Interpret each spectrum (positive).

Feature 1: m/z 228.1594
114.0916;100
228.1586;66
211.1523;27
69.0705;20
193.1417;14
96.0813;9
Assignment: Formula candidates: C12H22NO3+, score 0.92. Top candidate: [M+H]+ of C12H21NO3. Assuming C12H22NO3+: peaks explained: 114.0916 C6H12NO+, 96.0813 C6H10N+, 69.0705 C5H9+. Retention 3.6 min.

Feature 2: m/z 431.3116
114.0916;100 C6H12NO+
74.0970;28 C4H12N+
221.2466;16
339.1600;9
279.1390;8
216.1609;6 C11H22NO3+
209.0975;6 C15H13O+
173.0967;6 C12H13O+
95.0491;6 C6H7O+
109.0651;6 C7H9O+
195.1167;6 C15H15+
225.1265;6
189.0919;5 C12H13O2+
303.3140;5
207.1174;5 C16H15+
69.0342;5 C4H5O+
175.0767;5 C11H11O2+
187.1115;5 C13H15O+
147.0810;4 C10H11O+
269.1507;4
85.0288;4 C4H5O2+
88.0314;4
59.0227;4
Assignment: [2M+H]+ of C11H21NO3; a weak lead is 6-(pentanoylamino)hexanoic acid, CCCCC(=O)NCCCCCC(=O)O or something close to it. Likely class: Fatty Acyls. Another ion of the same compound would help confirm this. Retention 4.4 min.

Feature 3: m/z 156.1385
128.1072;100 C7H14NO+ loss of C2H4
156.1384;67 C9H18NO+ (precursor)
57.0706;39 C4H9+ loss of C5H9NO
58.0658;34 C3H8N+ loss of C6H10O
111.0812;14 C7H11O+ loss of C2H7N
85.1017;13 C6H13+ loss of C3H5NO
110.0678;13
83.0860;12 C6H11+ loss of C3H7NO
69.0342;11 C4H5O+ loss of C5H13N
86.0604;10 C4H8NO+ loss of C5H10
110.0967;8 C7H12N+ loss of C2H6O
124.0758;8
100.1123;7 C6H14N+ loss of C3H4O
69.0704;7 C5H9+ loss of C4H9NO
82.0739;7
86.0968;6 C5H12N+ loss of C4H6O
139.0752;6
55.0549;5 C4H7+
100.0761;5 C5H10NO+ loss of C4H8
115.9645;5
93.0704;5 C7H9+ loss of C2H9NO
81.0706;4 C6H9+ loss of C3H9NO
Assignment: C9H18NO+; most likely C9H17NO as [M+H]+. No structure assigned. Retention 3.8 min.

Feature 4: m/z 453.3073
114.0917;100 C6H12NO+
227.1754;13 C12H23N2O2+
74.0971;12 C4H12N+
96.0813;11 C6H10N+
244.2029;9 C12H26N3O2+
228.1585;7
209.1644;6
131.1179;5 C6H15N2O+
113.1073;5 C6H13N2+
226.1909;4
Assignment: Ion formula probably C23H41N4O5+. Retention 4.3 min.
Possible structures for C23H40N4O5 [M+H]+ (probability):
CC1CC(=O)N(CCCCCC(=O)NCCCCCC(=O)NCCCCCC(N)=O)C1=O (in silico): 11%
other: 89%

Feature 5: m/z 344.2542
114.0917;100 C6H12NO+
74.0971;67 C4H12N+
112.0760;42 C6H10NO+
243.1707;25 C12H23N2O3+
130.0861;16 C6H12NO2+
84.0814;15 C5H10N+
196.1334;14 C11H18NO2+
147.1130;14 C6H15N2O2+
260.1978;13 C12H26N3O3+ loss of C5H8O
186.1494;12 C10H20NO2+
131.1185;11 C6H15N2O+
85.0655;11 C5H9O+
102.0919;10 C5H12NO+
70.0657;10 C4H8N+
344.2593;8 C17H34N3O4+ (precursor)
115.0951;8
242.1393;8 C12H20NO4+
303.3287;7
263.0924;7
309.2177;7 C17H29N2O3+ loss of H2O + NH3
57.0706;6 C4H9+
111.0446;5 C6H7O2+
309.1326;5
198.1488;5 C11H20NO2+
281.1003;5
263.1282;4
Assignment: C17H34N3O4+; most likely C17H33N3O4 as [M+H]+. No structure assigned. Retention 3.7 min.

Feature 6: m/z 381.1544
74.0970;100
317.1398;45 C18H21O5+ loss of CH2O2 + H2O
271.1324;44
257.1167;43
243.1017;43 C15H15O3+
229.1222;43 C15H17O2+
185.0958;41 C13H13O+
299.1271;41
317.1003;40
187.1113;39 C13H15O+
157.1011;39 C12H13+
363.1456;38 C19H23O7+ loss of H2O
227.1061;38
211.1110;37
215.1065;36 C14H15O2+
335.1111;36
289.1073;35 C16H17O5+ loss of C3H8O3
159.0804;35 C11H11O+
201.0903;35
175.0751;34 C11H11O2+
145.1012;33 C11H13+
229.0858;32 C14H13O3+
231.1011;32
199.1115;32 C14H15O+
253.1211;31
173.0958;31 C12H13O+
213.0905;29
271.0952;29
Assignment: Ion formula probably C19H25O8+. Retention 3.7 min.
Possible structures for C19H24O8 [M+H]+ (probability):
3,15-Diacetyldeoxynivalenol, CC(=O)OCC12C(C=C(C)C(=O)C1O)OC1C(OC(C)=O)CC2(C)C12CO2: 13%
8-Oxodiacetoxyscirpenol, CC(=O)OCC12CC(=O)C(C)=CC1OC1C(O)C(OC(C)=O)C2(C)C12CO2: 11%
Polyandrol, CC1=CC(=O)OC1C1(C)CC2OC(=O)C(O)C3C(C)C(O)C4(O)OCC23C14: 7%
CC(=O)OCC12C(C=C(C)C(=O)C1OC(C)=O)OC1C(O)CC2(C)C12CO2: 4%
other: 65%

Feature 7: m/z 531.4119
440.3121;100
114.0917;93 C6H12NO+
228.1595;59 C12H22NO3+
358.2696;55
74.0970;22 C4H12N+
458.3228;19 C23H44N3O6+ loss of C4H11N
245.1858;19 C12H25N2O3+
341.2447;18 C18H33N2O4+
218.2458;16
227.1742;14
96.0814;14 C6H10N+
327.2259;11
132.1021;10 C6H14NO2+
209.1650;9 C12H21N2O+
340.2587;5
303.3387;4
422.3001;4
Assignment: C27H55N4O6+; most likely C27H51N3O6 as [M+NH4]+. No structure assigned. Likely class: Fatty Acyls. Retention 3.9 min.

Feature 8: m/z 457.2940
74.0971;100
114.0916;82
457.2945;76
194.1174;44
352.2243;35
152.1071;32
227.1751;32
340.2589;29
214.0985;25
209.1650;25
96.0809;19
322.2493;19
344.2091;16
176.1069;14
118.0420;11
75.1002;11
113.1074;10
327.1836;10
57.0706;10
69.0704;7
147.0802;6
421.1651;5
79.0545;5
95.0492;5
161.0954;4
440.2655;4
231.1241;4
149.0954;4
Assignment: By mass alone: 152.1071 C9H14NO+, 114.0916 C6H12NO+, 113.1074 C6H13N2+, 96.0809 C6H10N+, 79.0545 C6H7+, 74.0971 C4H12N+, 69.0704 C5H9+. Formula candidates: C23H42ClN4O3+, score 0.09. Retention 4.6 min.

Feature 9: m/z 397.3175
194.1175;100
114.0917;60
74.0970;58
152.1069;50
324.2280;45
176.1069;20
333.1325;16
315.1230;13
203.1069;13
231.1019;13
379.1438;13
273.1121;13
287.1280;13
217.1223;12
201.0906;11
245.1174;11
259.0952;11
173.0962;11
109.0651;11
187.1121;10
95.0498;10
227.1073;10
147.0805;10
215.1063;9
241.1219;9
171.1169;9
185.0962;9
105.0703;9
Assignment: By mass alone: 173.0962 C12H13O+, 171.1169 C13H15+, 147.0805 C10H11O+, 114.0917 C6H12NO+, 109.0651 C7H9O+, 105.0703 C8H9+, 95.0498 C6H7O+, 74.0970 C4H12N+. Retention 4.1 min.

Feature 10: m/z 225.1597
208.1331;100 C12H18NO2+ loss of NH3
96.0812;77 C6H10N+
95.0496;65 C6H7O+
114.0917;25 C6H12NO+
225.1600;20 C12H21N2O2+ (precursor)
218.0170;18
197.0957;14
123.0804;12 C8H11O+
191.1063;12
179.1068;11 C11H15O2+ loss of CH6N2
149.0593;11
197.1325;10
137.0959;9 C9H13O+ loss of C3H8N2O
124.0757;8 C7H10NO+
179.0701;8
69.0706;8 C5H9+
133.1011;7 C10H13+ loss of C2H8N2O2
109.0651;7 C7H9O+
217.9910;7
93.0702;7 C7H9+
169.1010;7
180.1383;7 C11H18NO+ loss of CH3NO
161.0601;7
137.0600;7 C8H9O2+ loss of C4H12N2
112.0760;7 C6H10NO+
190.1223;7 C12H16NO+ loss of H2O + NH3
165.0908;7 C10H13O2+ loss of C2H8N2
161.0952;6
Assignment: C12H21N2O2+; most likely C12H20N2O2 as [M+H]+. No structure assigned. Retention 4.0 min.

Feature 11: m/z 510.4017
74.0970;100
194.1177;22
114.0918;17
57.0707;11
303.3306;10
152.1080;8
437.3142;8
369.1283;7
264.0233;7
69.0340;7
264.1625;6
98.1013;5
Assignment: By mass alone: 114.0918 C6H12NO+, 74.0970 C4H12N+, 69.0340 C4H5O+. Retention 4.6 min.

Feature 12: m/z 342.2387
114.0916;100 C6H12NO+
240.1705;11 C12H22N3O2+
100.0761;11 C5H10NO+
96.0812;9 C6H10N+
342.2417;7 C17H32N3O4+ (precursor)
131.1180;6 C6H15N2O+
154.0863;5 C8H12NO2+
195.1490;5 C11H19N2O+
Assignment: C17H32N3O4+; most likely C17H31N3O4 as [M+H]+. No structure assigned. Retention 4.6 min.

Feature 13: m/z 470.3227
114.0916;100 C6H12NO+
228.1595;26 C12H22NO3+
74.0971;22 C4H12N+
208.1332;14 C12H18NO2+
341.2434;10
96.0813;9 C6H10N+
245.1861;8 C12H25N2O3+
227.1753;8 C12H23N2O2+
452.3116;8
95.0496;4 C6H7O+
132.1019;4 C6H14NO2+
Assignment: Ion formula probably C24H44N3O6+. Retention 4.4 min.

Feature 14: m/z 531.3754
114.0916;100 C6H12NO+
228.1593;71 C12H22NO3+
341.2428;62
74.0971;25 C4H12N+
468.3051;15
486.3161;13
358.2686;12
245.1856;12
209.1640;10
96.0807;10 C6H10N+
227.1747;9
303.3261;9
440.3114;8
89.0601;7
115.0755;6 C6H11O2+
132.1019;5 C6H14NO2+
82.0677;5
152.0940;5
292.9350;5
194.7849;5
116.8943;5
183.1762;4
Assignment: Ion formula probably C26H51N4O7+. Another ion of the same compound would help confirm this. Retention 4.3 min.

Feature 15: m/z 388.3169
114.0916;100 C6H12NO+
74.0971;23 C4H12N+
315.2277;16
228.1595;14 C12H22NO3+
132.1017;6 C6H14NO2+
245.1866;6 C12H25N2O3+
115.0950;5
297.2169;5
184.1330;4 C10H18NO2+
Assignment: Ion formula probably C20H42N3O4+. Retention 4.2 min.

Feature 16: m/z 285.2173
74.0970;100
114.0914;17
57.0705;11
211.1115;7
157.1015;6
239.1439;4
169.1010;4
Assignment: Formula candidates: C15H29N2O3+, score 0.58. Top candidate: [M+H]+ of C15H28N2O3. Assuming C15H29N2O3+: fragments: 157.1015 C12H13+, 114.0914 C6H12NO+, 74.0970 C4H12N+, 57.0705 C4H9+. Retention 4.5 min.

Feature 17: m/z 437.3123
194.1177;100 C11H16NO2+
89.0603;97
114.0917;96 C6H12NO+
152.1071;89 C9H14NO+
227.1756;36 C12H23N2O2+
133.0861;36
74.0970;24 C4H12N+
176.1066;24
73.0288;19 C3H5O2+
244.2021;16 C12H26N3O2+
80.0550;16
228.1591;14
193.1337;12 C11H17N2O+
131.1183;12 C6H15N2O+
110.0602;12 C6H8NO+
102.0679;11
87.0448;11 C4H7O2+
98.0602;11 C5H8NO+
69.0706;10 C5H9+
313.1442;10
163.0759;9 C10H11O2+
83.0498;9 C5H7O+
159.0806;9 C11H11O+
239.1071;9 C16H15O2+
96.0814;9 C6H10N+
373.1673;8
231.1005;8
58.0421;8
Assignment: Ion formula probably C23H41N4O4+. A better scan would help confirm this. Retention 4.6 min.

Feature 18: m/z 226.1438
152.1071;100 C9H14NO+ loss of C3H6O2
114.0916;47 C6H12NO+
194.1178;47 C11H16NO2+ loss of CH4O
96.0813;28 C6H10N+
176.1071;19 C11H14NO+ loss of CH6O2
219.1831;18
98.0605;18 C5H8NO+
110.0606;18 C6H8NO+
69.0704;13 C5H9+
166.0860;12 C9H12NO2+ loss of C3H8O
166.1225;10 C10H16NO+ loss of C2H4O2
153.1269;8
208.0976;7
71.0497;7 C4H7O+
138.0912;6 C8H12NO+ loss of C4H8O2
163.1119;6 C11H15O+ loss of CH5NO2
83.0492;6 C5H7O+
135.1167;5 C10H15+ loss of C2H5NO3
79.0542;5 C6H7+
113.0228;5 C5H5O3+
111.0437;5 C6H7O2+
112.0757;5 C6H10NO+
161.8317;5
97.0651;4 C6H9O+
93.0704;4 C7H9+
82.0657;4 C5H8N+
Assignment: C12H20NO3+; most likely C12H19NO3 as [M+H]+. No structure assigned. Retention 4.0 min.

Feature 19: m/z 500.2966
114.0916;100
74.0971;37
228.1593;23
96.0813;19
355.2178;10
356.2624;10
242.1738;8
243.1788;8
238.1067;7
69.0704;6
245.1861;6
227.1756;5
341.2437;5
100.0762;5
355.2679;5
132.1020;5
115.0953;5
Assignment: By mass alone: 114.0916 C6H12NO+, 100.0762 C5H10NO+, 96.0813 C6H10N+, 74.0971 C4H12N+, 69.0704 C5H9+. Retention 4.6 min.

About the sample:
Source given for the study: environmental samples
Acquired on: Q Exactive
Run details: method: LC-MS/MS positive mode, Q Exactive; material: seawater dissolved organic matter (PPL extract); setting: CTD cast seawater
Data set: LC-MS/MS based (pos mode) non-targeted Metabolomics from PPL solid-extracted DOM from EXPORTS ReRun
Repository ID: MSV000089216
